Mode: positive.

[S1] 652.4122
70.066 (5), 87.044 (12, C4H7O2+), 89.060 (100, C4H9O2+ (*CCOCCO)), 131.131 (4), 133.086 (70, C6H13O3+ (*CCOCCOCCO)), 177.113 (12, C8H17O4+ (*CCOCCOCCOCCO)), 210.826 (5), 398.738 (4), 436.889 (4), 464.194 (4)
Which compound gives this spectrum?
[M+NH4]+ of C28H58O15, probably HO-PEG14-OH, OCCOCCOCCOCCOCCOCCOCCOCCOCCOCCOCCOCCOCCOCCO. Likely class: Organooxygen compounds. RT 2.9 min.
Candidates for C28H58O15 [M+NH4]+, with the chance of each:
HO-PEG14-OH, OCCOCCOCCOCCOCCOCCOCCOCCOCCOCCOCCOCCOCCOCCO (0.83)
not listed (0.17)

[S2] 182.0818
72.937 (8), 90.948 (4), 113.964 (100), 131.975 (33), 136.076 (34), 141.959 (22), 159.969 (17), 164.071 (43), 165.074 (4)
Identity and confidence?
Ion formula probably C9H12NO3+. Some main peaks are unassigned, so the spectrum may be mixed. RT 2.9 min.

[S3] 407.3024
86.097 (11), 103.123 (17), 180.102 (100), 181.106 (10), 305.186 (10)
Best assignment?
Tentative formulas, best first: C22H39N4O3+ 0.69. Top candidate: [M+H]+ of C22H38N4O3. Under C22H39N4O3+: fragment formulas: 305.186 C17H25N2O3+, 180.102 C10H14NO2+, 103.123 C5H15N2+, 86.097 C5H12N+. RT 2.7 min.

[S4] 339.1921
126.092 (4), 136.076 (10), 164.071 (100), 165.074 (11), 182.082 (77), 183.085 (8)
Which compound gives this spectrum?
Tentative formulas, best first: C17H27N2O5+ 0.79. Top candidate: [M+H]+ of C17H26N2O5. Under C17H27N2O5+: peaks explained: 182.082 C9H12NO3+, 164.071 C9H10NO2+, 136.076 C8H10NO+, 126.092 C7H12NO+. RT 3.1 min.

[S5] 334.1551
130.066 (100, C9H8N+ indolylmethyl (quinolinium)), 131.069 (12), 144.081 (12, C10H10N+), 169.102 (11, C13H13+), 188.071 (16, C11H10NO2+ (*C(Cc1c[nH]c2ccccc12)C(=O)O)), 195.118 (7, C15H15+), 205.098 (9, C11H13N2O2+), 210.113 (14), 221.133 (6, C17H17+), 255.113 (9, C15H15N2O2+ (loss of C5H5N))
What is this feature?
[M+H]+ of C20H19N3O2, probably O=C(O)C(Cc1c[nH]c2ccccc12)NCc1c[nH]c2ccccc12. RT 3.2 min.
Candidates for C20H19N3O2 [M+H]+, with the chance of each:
O=C(O)C(Cc1c[nH]c2ccccc12)NCc1c[nH]c2ccccc12 (0.79)
not listed (0.21)

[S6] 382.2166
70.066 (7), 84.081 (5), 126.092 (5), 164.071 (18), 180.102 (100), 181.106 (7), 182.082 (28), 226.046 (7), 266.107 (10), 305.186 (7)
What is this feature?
By mass alone: 70.066 C4H8N+. Tentative formulas, best first: C19H32N3O3S+ 0.20. RT 3.1 min.

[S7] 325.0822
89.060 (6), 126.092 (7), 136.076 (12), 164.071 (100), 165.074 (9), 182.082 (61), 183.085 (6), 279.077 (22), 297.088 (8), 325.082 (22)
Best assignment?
Ion formula probably C17H13N2O5+. This scan alone may not settle the call. RT 2.9 min.

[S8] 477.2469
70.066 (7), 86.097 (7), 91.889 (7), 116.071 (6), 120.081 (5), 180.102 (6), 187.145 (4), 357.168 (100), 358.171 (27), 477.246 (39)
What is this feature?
By mass alone: 116.071 C5H10NO2+, 86.097 C5H12N+, 70.066 C4H8N+. RT 3.0 min.

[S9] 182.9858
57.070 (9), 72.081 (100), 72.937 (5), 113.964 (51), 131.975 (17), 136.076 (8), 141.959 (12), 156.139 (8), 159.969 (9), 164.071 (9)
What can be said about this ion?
Likely iron adduct ion: FeC5H7N2O2+. RT 3.1 min.

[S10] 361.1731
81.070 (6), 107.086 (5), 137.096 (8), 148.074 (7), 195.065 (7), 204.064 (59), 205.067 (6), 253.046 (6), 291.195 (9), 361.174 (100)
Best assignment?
By mass alone: 137.096 C9H13O+, 107.086 C8H11+, 81.070 C6H9+. RT 3.1 min.

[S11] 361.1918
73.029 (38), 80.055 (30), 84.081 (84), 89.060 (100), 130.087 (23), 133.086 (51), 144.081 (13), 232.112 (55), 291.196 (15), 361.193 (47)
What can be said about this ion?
By mass alone: 144.081 C10H10N+, 133.086 C6H13O3+, 130.087 C6H12NO2+, 89.060 C4H9O2+, 84.081 C5H10N+, 73.029 C3H5O2+. Possible markers: 133.086 (polyethylene glycol unit), 89.060 (polyethylene glycol unit), 84.081 (lysine or pipecolate immonium). RT 2.9 min.

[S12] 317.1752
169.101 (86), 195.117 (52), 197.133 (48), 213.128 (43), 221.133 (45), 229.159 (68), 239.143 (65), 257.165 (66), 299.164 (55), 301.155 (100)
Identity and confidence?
Neutral losses: H2O to 299.164. By mass alone: 169.101 C13H13+. RT 2.9 min.

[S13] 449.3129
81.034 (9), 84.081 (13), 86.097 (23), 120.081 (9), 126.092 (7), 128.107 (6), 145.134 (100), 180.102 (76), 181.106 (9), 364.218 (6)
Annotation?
Tentative formulas, best first: C24H41N4O4+ 0.63. Top candidate: [M+H]+ of C24H40N4O4. Under C24H41N4O4+: peaks explained: 180.102 C10H14NO2+, 145.134 C7H17N2O+, 128.107 C7H14NO+, 126.092 C7H12NO+, 120.081 C8H10N+, 86.097 C5H12N+, 84.081 C5H10N+, 81.034 C5H5O+. RT 3.1 min.

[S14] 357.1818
70.065 (10, C4H8N+), 84.081 (16, C5H10N+), 86.097 (100, C5H12N+), 96.044 (39, C5H6NO+), 120.081 (15, C8H10N+), 130.087 (12, C6H12NO2+), 153.055 (9, C8H9O3+), 199.181 (31), 227.176 (16), 357.182 (25, precursor)
Best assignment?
Ion formula probably C20H25N2O4+. Another ion of the same compound would help confirm this. RT 2.8 min.

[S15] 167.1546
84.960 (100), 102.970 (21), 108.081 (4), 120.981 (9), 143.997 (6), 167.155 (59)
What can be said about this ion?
Ion formula probably C10H19N2+. This spectrum alone may not be enough to confirm it. Some main peaks are unassigned, so the spectrum may be mixed. RT 3.1 min.

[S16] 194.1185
89.060 (70), 126.972 (18), 131.951 (13), 133.086 (16), 135.045 (30, C8H7O2+ (loss of C3H9N)), 142.979 (14), 149.962 (24), 170.973 (13), 172.978 (18), 194.118 (100, precursor)
Identity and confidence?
Ion formula probably C11H16NO2+. This scan alone may not settle the call. RT 2.7 min.

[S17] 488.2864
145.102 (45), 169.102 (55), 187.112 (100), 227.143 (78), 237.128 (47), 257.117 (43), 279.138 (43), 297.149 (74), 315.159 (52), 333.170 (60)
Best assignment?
By mass alone: 169.102 C13H13+, 145.102 C11H13+. RT 2.9 min.

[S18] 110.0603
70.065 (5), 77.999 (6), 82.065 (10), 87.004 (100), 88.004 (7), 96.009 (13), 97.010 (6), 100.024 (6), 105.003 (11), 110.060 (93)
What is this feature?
Composition C6H8NO+; not identified further. This scan alone may not settle the call. Some main peaks are unassigned, so the spectrum may be mixed. RT 2.7 min.

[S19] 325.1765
83.086 (4, C6H11+), 126.092 (14, C7H12NO+), 136.076 (9, C8H10NO+), 164.071 (100, C9H10NO2+), 165.074 (13), 182.082 (69, C9H12NO3+), 183.085 (9)
What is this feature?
Ion formula probably C16H25N2O5+. This spectrum alone may not be enough to confirm it. RT 2.7 min.

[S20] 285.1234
81.034 (25, C5H5O+), 130.065 (100, C9H8N+), 131.069 (8), 185.130 (8), 200.071 (8, C12H10NO2+ (loss of C4H7NO)), 208.077 (9, C14H10NO+ (loss of C2H7NO2)), 223.108 (14), 268.097 (37, C16H14NO3+ (loss of NH3)), 269.101 (8), 285.125 (11, precursor)
Identity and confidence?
[M+H]+ of C16H16N2O3; a weak lead is O=C(O)C(Cc1c[nH]c2ccccc12)NCc1ccco1 or something close to it. Likely class: Carboxylic acids and derivatives. RT 2.7 min.
Candidates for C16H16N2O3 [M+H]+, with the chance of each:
O=C(O)C(Cc1c[nH]c2ccccc12)NCc1ccco1 (0.48)
not listed (0.52)

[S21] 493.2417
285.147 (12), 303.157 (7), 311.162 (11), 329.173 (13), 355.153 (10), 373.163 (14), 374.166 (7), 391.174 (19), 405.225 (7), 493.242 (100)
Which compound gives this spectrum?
Not annotated. RT 2.9 min.

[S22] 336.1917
84.081 (7, C5H10N+), 86.097 (24, C5H12N+), 120.081 (100, C8H10N+), 121.084 (7), 132.102 (9, C6H14NO2+), 143.118 (7, C7H15N2O+), 177.103 (60, C10H13N2O+), 178.087 (8, C10H12NO2+), 178.106 (7), 205.098 (20, C11H13N2O2+)
Identity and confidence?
[M+H]+ of C17H25N3O4; a weak lead is Gly-Leu-Phe, CC(C)CC(NC(=O)CN)C(=O)NC(Cc1ccccc1)C(=O)O or something close to it. RT 2.8 min.
Candidates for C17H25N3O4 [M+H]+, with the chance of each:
Gly-Leu-Phe, CC(C)CC(NC(=O)CN)C(=O)NC(Cc1ccccc1)C(=O)O (0.29)
Gly-Phe-Leu, CC(C)CC(NC(=O)C(Cc1ccccc1)NC(=O)CN)C(=O)O (0.05)
Gly-Phe-Ile, CCC(C)C(NC(=O)C(Cc1ccccc1)NC(=O)CN)C(=O)O (0.05)
Gly-Ile-Phe, CCC(C)C(NC(=O)CN)C(=O)NC(Cc1ccccc1)C(=O)O (0.05)
not listed (0.56)

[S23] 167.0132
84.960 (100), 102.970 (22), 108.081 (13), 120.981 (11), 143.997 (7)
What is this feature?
Reads as inorganic or metal-containing ion. RT 3.1 min.

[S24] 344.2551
70.065 (6, C4H8N+), 72.081 (47, C4H10N+), 86.097 (100, C5H12N+), 185.165 (59, C10H21N2O+), 186.169 (6), 199.181 (15, C11H23N2O+), 204.064 (9), 213.160 (23, C11H21N2O2+), 245.186 (7, C12H25N2O3+ (loss of C5H9NO)), 327.097 (5)
Best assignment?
[M+H]+ of C17H33N3O4; a weak lead is Val-Leu-Ile, CCC(C)C(NC(=O)C(CC(C)C)NC(=O)C(N)C(C)C)C(=O)O or something close to it. Likely class: Polypeptides. RT 2.7 min.
Candidates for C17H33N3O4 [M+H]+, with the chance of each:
Val-Ile-Ile, CCC(C)C(NC(=O)C(NC(=O)C(N)C(C)C)C(C)CC)C(=O)O (0.06)
Val-Ile-Leu, CCC(C)C(NC(=O)C(N)C(C)C)C(=O)NC(CC(C)C)C(=O)O (0.04)
Val-Leu-Ile, CCC(C)C(NC(=O)C(CC(C)C)NC(=O)C(N)C(C)C)C(=O)O (0.03)
not listed (0.87)

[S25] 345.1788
178.084 (10, C8H13NNaO2+), 190.084 (30, C9H13NNaO2+), 202.084 (12, C10H13NNaO2+), 327.099 (6), 327.168 (100, C17H24N2NaO3+ (loss of H2O)), 328.172 (16), 329.174 (4), 345.179 (72, precursor)
Annotation?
Ion formula probably C17H26N2NaO4+. Another ion of the same compound would help confirm this. RT 3.1 min.

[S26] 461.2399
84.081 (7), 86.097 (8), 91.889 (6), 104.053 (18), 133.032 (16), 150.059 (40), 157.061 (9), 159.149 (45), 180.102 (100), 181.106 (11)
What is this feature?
By mass alone: 159.149 C8H19N2O+, 157.061 C6H9N2O3+, 86.097 C5H12N+, 84.081 C5H10N+. RT 3.2 min.

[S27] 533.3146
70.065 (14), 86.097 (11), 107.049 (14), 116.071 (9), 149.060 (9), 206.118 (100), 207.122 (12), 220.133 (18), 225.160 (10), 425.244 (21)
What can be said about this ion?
By mass alone: 116.071 C5H10NO2+, 107.049 C7H7O+, 86.097 C5H12N+, 70.065 C4H8N+. RT 2.8 min.

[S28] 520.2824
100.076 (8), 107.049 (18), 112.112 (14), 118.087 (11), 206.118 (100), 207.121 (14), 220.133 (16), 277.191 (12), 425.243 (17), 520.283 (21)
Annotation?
By mass alone: 118.087 C5H12NO2+, 112.112 C7H14N+, 107.049 C7H7O+, 100.076 C5H10NO+. RT 2.8 min.

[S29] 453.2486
171.081 (37, C12H11O+), 173.097 (24, C12H13O+), 185.097 (100, C13H13O+), 186.100 (19), 197.097 (28, C14H13O+), 211.112 (53, C15H15O+), 237.128 (65, C17H17O+), 255.138 (23), 279.138 (38), 297.149 (18)
Annotation?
Ion formula probably C24H37O8+. RT 3.1 min.

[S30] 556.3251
70.065 (20, C4H8N+), 72.081 (100, C4H10N+), 98.060 (18, C5H8NO+), 114.103 (63, C5H12N3+), 115.087 (45, C5H11N2O+), 366.170 (19, C22H24NO4+), 425.219 (28, C23H29N4O4+), 513.320 (48, C27H41N6O4+ (loss of HNCO)), 514.322 (16), 556.324 (64, precursor)
What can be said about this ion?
Ion C28H42N7O5+, likely [M+H]+ of C28H41N7O5; structure open. RT 2.7 min.

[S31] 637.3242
180.102 (6, C10H14NO2+), 271.144 (7, C16H19N2O2+), 343.166 (31, C19H23N2O4+), 344.173 (100, C19H24N2O4+•), 345.176 (22), 469.258 (5), 637.324 (4, precursor)
Best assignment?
Ion formula probably C34H45N4O8+. Another ion of the same compound would help confirm this. RT 3.2 min.

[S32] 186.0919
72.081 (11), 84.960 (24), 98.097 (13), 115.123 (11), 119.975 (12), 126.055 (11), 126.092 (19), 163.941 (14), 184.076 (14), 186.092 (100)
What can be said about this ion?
Unknown. RT 2.8 min.

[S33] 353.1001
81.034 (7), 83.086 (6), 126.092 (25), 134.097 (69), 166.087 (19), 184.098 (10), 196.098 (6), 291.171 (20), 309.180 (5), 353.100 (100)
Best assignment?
Composition C18H18NaO6+; not identified further. Another ion of the same compound would help confirm this. Some main peaks are unassigned, so the spectrum may be mixed. RT 3.0 min.

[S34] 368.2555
84.081 (8, C5H10N+), 108.081 (28, C7H10N+), 166.087 (15, C9H12NO2+), 168.102 (100, C9H14NO2+), 180.102 (50, C10H14NO2+), 267.175 (9), 285.186 (17), 305.187 (29, C17H25N2O3+ (loss of C2H9NO)), 306.190 (9), 349.201 (9)
Best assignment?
Ion formula probably C19H34N3O4+. RT 3.2 min.

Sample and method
Species: Homo sapiens
Acquired on: Q Exactive
Preparation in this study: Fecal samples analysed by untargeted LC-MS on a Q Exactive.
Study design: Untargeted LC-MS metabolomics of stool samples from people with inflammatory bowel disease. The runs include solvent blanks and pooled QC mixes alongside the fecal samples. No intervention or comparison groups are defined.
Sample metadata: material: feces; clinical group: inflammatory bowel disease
Data set: IBD Stool Samples Metabolomics
Accession: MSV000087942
